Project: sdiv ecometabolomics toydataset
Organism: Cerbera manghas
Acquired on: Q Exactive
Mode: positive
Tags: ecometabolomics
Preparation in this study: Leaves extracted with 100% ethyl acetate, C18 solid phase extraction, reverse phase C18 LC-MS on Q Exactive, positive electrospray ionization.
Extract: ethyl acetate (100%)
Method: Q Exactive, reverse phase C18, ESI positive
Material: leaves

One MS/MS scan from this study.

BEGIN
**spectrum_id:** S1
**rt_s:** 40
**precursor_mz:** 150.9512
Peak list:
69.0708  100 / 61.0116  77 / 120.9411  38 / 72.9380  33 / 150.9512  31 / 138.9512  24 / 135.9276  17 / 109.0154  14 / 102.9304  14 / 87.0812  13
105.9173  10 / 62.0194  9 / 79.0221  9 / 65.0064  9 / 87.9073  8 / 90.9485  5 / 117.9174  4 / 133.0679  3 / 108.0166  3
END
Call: Likely iron adduct ion: FeC2H7O2S+.
